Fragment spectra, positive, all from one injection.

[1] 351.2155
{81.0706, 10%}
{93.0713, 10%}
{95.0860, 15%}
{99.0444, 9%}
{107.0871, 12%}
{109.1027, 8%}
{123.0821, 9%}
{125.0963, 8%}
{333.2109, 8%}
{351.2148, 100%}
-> Tentative composition C18H32NaO5+. It comes off at 4.1 min.

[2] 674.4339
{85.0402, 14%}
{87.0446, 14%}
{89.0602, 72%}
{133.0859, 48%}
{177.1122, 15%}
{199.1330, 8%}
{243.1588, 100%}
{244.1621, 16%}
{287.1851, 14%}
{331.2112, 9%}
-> Tentative composition C31H64NO14+. A better scan would help confirm this. Confidence 0.77. It comes off at 4.0 min.
Peak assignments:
87.0446: C4H7O2+
89.0602: C4H9O2+
199.1330: C11H19O3+
243.1588: C13H23O4+
287.1851: C15H27O5+
331.2112: C17H31O6+

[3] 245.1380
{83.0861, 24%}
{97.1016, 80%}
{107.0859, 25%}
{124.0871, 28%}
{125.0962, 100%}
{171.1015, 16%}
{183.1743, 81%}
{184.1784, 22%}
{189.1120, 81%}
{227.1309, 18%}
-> Neutral losses: C6H10O5 to 83.0861. Small ions: 125.0962 C8H13O+, 107.0859 C8H11+, 97.1016 C7H13+, 83.0861 C6H11+. It comes off at 4.1 min.

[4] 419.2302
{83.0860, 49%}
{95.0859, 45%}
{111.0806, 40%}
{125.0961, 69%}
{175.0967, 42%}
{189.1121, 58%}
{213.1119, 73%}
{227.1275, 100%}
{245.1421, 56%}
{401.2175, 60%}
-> Tentative formulas, best first: C19H36N2O6P+ (score 0.10, explains 86%). Small ions: 125.0961 C8H13O+, 111.0806 C7H11O+, 95.0859 C7H11+, 83.0860 C6H11+. It comes off at 3.9 min.

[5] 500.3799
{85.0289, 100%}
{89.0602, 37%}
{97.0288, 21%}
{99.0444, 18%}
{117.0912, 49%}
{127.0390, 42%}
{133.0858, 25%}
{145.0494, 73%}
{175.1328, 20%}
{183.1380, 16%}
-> Tentatively PPG (8), CC(O)COC(C)COC(C)COC(C)COC(C)COC(C)COC(C)COC(C)CO or a related isomer (C24H50O9, [M+NH4]+). Class: Organooxygen compounds. Confidence 0.54. It comes off at 4.0 min.
Peak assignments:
85.0289: C4H5O2+
89.0602: C4H9O2+
97.0288: C5H5O2+
99.0444: C5H7O2+
117.0912: C6H13O2+
127.0390: C6H7O3+
145.0494: C6H9O4+
175.1328: C9H19O3+
183.1380: C11H19O2+
Candidates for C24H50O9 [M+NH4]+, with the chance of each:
PPG (8), CC(O)COC(C)COC(C)COC(C)COC(C)COC(C)COC(C)COC(C)CO, p=0.18
OCCCOCCCOCCCOCCCOCCCOCCCOCCCOCCCO, p=0.04
something else, p=0.78

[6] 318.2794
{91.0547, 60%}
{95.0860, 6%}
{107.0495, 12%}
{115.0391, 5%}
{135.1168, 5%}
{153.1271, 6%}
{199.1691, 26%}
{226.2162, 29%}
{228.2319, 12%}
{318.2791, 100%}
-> Tentative composition C21H36NO+. Confidence 0.80. It comes off at 4.1 min.
Peak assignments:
91.0547: C7H7+
95.0860: C7H11+
107.0495: C7H7O+
135.1168: C10H15+
153.1271: C10H17O+
226.2162: C14H28NO+ (C7H8 lost)
228.2319: C14H30NO+ (C7H6 lost)
318.2791: precursor

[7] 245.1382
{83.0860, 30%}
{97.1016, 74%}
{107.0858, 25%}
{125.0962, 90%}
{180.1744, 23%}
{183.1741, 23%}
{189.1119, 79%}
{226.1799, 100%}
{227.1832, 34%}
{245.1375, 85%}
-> Tentative composition C12H21O5+. Confidence 0.67. It comes off at 3.8 min.
Peak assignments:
83.0860: C6H11+
97.1016: C7H13+
107.0858: C8H11+
125.0962: C8H13O+
189.1119: C9H17O4+ (C3H4O lost)
245.1375: precursor

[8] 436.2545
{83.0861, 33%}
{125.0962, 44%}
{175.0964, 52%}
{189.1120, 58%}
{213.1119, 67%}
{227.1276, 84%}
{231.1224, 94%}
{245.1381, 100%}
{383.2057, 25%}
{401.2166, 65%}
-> Tentative composition C20H38NO9+. It comes off at 3.8 min.
Peak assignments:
83.0861: C6H11+
125.0962: C8H13O+
175.0964: C8H15O4+
189.1120: C9H17O4+
213.1119: C11H17O4+
227.1276: C12H19O4+
231.1224: C11H19O5+
245.1381: C12H21O5+
383.2057: C20H31O7+ (2 H2O + NH3 lost)
401.2166: C20H33O8+ (H2O + NH3 lost)

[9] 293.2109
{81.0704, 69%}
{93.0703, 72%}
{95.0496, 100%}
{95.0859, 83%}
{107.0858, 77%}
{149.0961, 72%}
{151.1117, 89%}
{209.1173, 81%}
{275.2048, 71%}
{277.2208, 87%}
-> Small ions: 149.0961 C10H13O+, 107.0858 C8H11+, 95.0859 C7H11+, 95.0496 C6H7O+, 93.0703 C7H9+, 81.0704 C6H9+. It comes off at 4.1 min.

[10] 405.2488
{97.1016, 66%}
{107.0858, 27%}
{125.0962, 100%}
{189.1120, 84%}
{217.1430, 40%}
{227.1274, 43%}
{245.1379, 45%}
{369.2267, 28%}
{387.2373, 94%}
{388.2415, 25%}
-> Tentative composition C20H37O8+. It comes off at 3.9 min.
Peak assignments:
97.1016: C7H13+
107.0858: C8H11+
125.0962: C8H13O+
189.1120: C9H17O4+
217.1430: C11H21O4+
227.1274: C12H19O4+
245.1379: C12H21O5+
369.2267: C20H33O6+ (2 H2O lost)
387.2373: C20H35O7+ (H2O lost)

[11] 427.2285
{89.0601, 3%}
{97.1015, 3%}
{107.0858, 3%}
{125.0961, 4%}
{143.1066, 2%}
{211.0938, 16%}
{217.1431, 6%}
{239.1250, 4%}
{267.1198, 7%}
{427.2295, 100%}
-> Tentative composition C20H36NaO8+. It comes off at 3.8 min.
Peak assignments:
89.0601: C4H9O2+
97.1015: C7H13+
107.0858: C8H11+
125.0961: C8H13O+
143.1066: C8H15O2+
211.0938: C9H16NaO4+
217.1431: C11H21O4+
239.1250: C11H20NaO4+
267.1198: C12H20NaO5+
427.2295: precursor

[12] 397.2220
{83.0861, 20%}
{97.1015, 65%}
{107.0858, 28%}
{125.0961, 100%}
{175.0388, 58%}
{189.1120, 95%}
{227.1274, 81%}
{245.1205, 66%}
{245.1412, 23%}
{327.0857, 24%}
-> Small ions: 125.0961 C8H13O+, 107.0858 C8H11+, 97.1015 C7H13+, 83.0861 C6H11+. It comes off at 4.0 min.

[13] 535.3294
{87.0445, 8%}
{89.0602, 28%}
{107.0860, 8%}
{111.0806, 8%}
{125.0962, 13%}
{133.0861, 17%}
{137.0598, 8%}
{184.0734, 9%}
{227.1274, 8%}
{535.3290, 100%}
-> Small ions: 125.0962 C8H13O+, 111.0806 C7H11O+, 107.0860 C8H11+, 89.0602 C4H9O2+, 87.0445 C4H7O2+. It comes off at 4.1 min.

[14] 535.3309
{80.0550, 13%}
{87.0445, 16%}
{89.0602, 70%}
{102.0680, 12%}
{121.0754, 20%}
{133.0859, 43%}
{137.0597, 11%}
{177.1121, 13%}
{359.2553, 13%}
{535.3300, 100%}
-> Small ions: 121.0754 C7H9N2+, 89.0602 C4H9O2+, 87.0445 C4H7O2+. It comes off at 3.8 min.

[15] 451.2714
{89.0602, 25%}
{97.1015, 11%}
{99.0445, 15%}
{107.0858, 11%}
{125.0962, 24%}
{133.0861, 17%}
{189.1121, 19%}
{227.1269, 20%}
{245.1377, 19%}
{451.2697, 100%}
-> Tentative composition C21H40NO9+. It comes off at 3.9 min.

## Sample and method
Source: Homo sapiens
MS platform: Q Exactive
Preparation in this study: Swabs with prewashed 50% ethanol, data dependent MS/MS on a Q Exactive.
Extract: 50% ethanol swab
Material: skin or object surface swab
Project: MS Group 4 Person 4.1 through 4.4
